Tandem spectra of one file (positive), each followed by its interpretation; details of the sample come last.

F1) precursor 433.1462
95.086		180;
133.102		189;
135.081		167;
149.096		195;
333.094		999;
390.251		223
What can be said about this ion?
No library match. Formula: undetermined. Fragments with one fitting formula: 149.096 C10H13O+, 135.081 C9H11O+, 95.086 C7H11+. Eluted at 15.2 min.

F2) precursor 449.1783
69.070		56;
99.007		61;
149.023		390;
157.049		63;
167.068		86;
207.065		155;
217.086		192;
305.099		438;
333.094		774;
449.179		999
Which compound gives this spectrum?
Ion C21H30NaO9+, likely [M+Na]+ of C21H30O9; structure open. Likely class: Benzene and substituted derivatives. This scan alone may not settle the call. Estimated probability 0.81. Eluted at 15.0 min.
Fragment ions: 69.070: C5H9+ | 99.007: C4H3O3+ | 149.023: C8H5O3+ | 157.049: C7H9O4+ | 167.068: C7H12NaO3+ | 207.065: C11H11O4+ | 217.086: C13H13O3+ | 305.099: C14H18NaO6+ | 333.094: C15H18NaO7+ | 449.179: C21H30NaO9+ (precursor)

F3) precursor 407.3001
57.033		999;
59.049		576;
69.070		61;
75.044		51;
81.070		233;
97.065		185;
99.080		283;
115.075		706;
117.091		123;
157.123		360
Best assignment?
[M+H]+ of C21H42O7; best candidate, uncertain: C=CCOCC(C)OCC(C)OCC(C)OCC(C)OCC(C)OCC(C)O. Likely class: Organooxygen compounds. Estimated probability 0.55. Eluted at 15.2 min.
Candidates for C21H42O7 [M+H]+, with the chance of each: 0.55 C=CCOCC(C)OCC(C)OCC(C)OCC(C)OCC(C)OCC(C)O | 0.45 other
Fragment ions: 57.033: C3H5O+ | 59.049: C3H7O+ | 69.070: C5H9+ | 75.044: C3H7O2+ | 81.070: C6H9+ | 97.065: C6H9O+ | 99.080: C6H11O+ | 115.075: C6H11O2+ | 117.091: C6H13O2+ | 157.123: C9H17O2+

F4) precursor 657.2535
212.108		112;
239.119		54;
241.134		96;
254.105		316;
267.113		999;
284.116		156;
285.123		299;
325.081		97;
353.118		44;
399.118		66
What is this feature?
Best ion formula, uncertain: C35H37N4O9+. Likely class: Tetrapyrroles and derivatives. Estimated probability 0.69. Eluted at 15.2 min.
Fragment ions: 212.108: C14H14NO+ | 241.134: C15H17N2O+ | 254.105: C15H14N2O2+• | 267.113: C16H15N2O2+ | 284.116: C16H16N2O3+• | 285.123: C16H17N2O3+ | 325.081: C17H13N2O5+ | 353.118: C24H17O3+ | 399.118: C20H19N2O7+

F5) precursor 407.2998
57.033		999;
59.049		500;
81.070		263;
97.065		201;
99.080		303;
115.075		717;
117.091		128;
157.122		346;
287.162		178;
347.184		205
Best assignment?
[M+H]+ of C21H42O7; best candidate, uncertain: C=CCOCC(C)OCC(C)OCC(C)OCC(C)OCC(C)OCC(C)O. Likely class: Organooxygen compounds. Estimated probability 0.54. Eluted at 15.1 min.
Candidates for C21H42O7 [M+H]+, with the chance of each: 0.54 C=CCOCC(C)OCC(C)OCC(C)OCC(C)OCC(C)OCC(C)O | 0.46 other
Fragment ions: 57.033: C3H5O+ | 59.049: C3H7O+ | 81.070: C6H9+ | 97.065: C6H9O+ | 99.080: C6H11O+ | 115.075: C6H11O2+ | 117.091: C6H13O2+ | 157.122: C9H17O2+

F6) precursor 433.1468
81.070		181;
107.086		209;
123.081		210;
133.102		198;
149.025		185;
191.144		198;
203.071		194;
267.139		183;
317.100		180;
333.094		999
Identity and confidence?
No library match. Formula: undetermined. Fragments with one fitting formula: 123.081 C8H11O+, 81.070 C6H9+. Eluted at 15.1 min.

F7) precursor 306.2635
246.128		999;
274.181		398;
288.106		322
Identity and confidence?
Best ion formula, uncertain: C16H36NO4+. This scan alone may not settle the call. Eluted at 14.9 min.

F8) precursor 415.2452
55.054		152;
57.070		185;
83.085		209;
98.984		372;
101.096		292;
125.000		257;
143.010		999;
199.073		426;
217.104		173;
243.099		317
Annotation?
Ion C18H40O8P+, likely [M+H]+ of C18H39O8P; structure open. Likely class: Organic phosphoric acids and derivatives. Estimated probability 0.98. Eluted at 14.9 min.
Candidates for C18H39O8P [M+H]+, with the chance of each: 0.30 bis(2-butoxyethyl) 2-(3-hydroxybutoxy)ethyl phosphate, CCCCOCCOP(=O)(OCCOCCCC)OCCOCCC(C)O | 0.06 bis(2-butoxyethyl) 2-(2-hydroxybutoxy)ethyl phosphate, CCCCOCCOP(=O)(OCCOCCCC)OCCOCC(O)CC (in silico) | 0.05 bis(2-butoxyethyl) 2-(4-hydroxybutoxy)ethyl phosphate, CCCCOCCOP(=O)(OCCOCCCC)OCCOCCCCO | 0.05 bis(2-butoxyethyl) 2-(1-hydroxybutoxy)ethyl phosphate, CCCCOCCOP(=O)(OCCOCCCC)OCCOC(O)CCC | 0.54 other
Fragment ions: 55.054: C4H7+ | 57.070: C4H9+ | 83.085: C6H11+ | 98.984: H4O4P+ | 101.096: C6H13O+ | 125.000: C2H6O4P+ | 143.010: C2H8O5P+ | 199.073: C6H16O5P+ | 243.099: C8H20O6P+

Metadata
Source given for the study: environmental samples
Acquired on: Q Exactive
Preparation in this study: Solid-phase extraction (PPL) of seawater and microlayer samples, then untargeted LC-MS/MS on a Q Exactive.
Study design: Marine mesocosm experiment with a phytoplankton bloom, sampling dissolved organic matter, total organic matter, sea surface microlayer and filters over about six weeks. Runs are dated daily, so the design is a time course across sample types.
Material: total organic matter
Setting: seaspray mesocosm
Extract: solid-phase extraction (PPL)
Dataset: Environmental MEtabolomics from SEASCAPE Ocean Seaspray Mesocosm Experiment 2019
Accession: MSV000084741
